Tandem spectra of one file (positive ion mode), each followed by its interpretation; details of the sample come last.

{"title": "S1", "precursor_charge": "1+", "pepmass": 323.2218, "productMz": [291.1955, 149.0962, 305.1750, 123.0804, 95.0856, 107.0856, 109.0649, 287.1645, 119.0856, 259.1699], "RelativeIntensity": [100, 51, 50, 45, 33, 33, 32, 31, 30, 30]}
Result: Losses from the precursor: CH4O to 291.1955. C19H31O4+; most likely C19H30O4 as [M+H]+. No structure assigned. (p = 0.71). tR 7.6 min.

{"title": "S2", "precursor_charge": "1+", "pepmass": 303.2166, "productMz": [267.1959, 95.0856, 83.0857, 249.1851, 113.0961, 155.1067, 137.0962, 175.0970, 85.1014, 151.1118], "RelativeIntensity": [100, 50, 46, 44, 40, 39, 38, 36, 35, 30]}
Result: Losses from the precursor: 2 H2O to 267.1959, 3 H2O to 249.1851. C16H31O5+; most likely C16H30O5 as [M+H]+. No structure assigned. (p = 0.84). tR 7.8 min.

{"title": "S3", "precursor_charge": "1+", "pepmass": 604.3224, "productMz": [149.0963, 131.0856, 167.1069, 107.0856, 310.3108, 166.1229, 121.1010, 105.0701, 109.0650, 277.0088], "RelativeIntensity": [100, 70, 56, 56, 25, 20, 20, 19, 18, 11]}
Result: By mass alone: 167.1069 C10H15O2+, 166.1229 C10H16NO+, 149.0963 C10H13O+, 131.0856 C10H11+, 107.0856 C8H11+. Tentative formulas, best first: C31H46N3O9+ (score 0.24, explains 100%). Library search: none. tR 12.8 min.

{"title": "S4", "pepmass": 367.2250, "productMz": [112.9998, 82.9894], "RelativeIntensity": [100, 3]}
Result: Best ion formula, uncertain: C17H36O6P+. (p = 0.51). tR 10.2 min.

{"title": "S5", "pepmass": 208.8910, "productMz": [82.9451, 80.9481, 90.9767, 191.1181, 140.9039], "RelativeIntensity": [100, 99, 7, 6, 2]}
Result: Likely inorganic or metal-containing ion. (p = 0.80). tR 0.8 min.

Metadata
Source given for the study: environmental samples
Instrument: Q Exactive
Study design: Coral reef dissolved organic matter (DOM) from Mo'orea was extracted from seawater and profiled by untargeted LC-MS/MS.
Setting: coral reef, Mo'orea
Material: seawater DOM (PPL extract)
Method: Q Exactive LC-MS/MS, PPL extract
Project: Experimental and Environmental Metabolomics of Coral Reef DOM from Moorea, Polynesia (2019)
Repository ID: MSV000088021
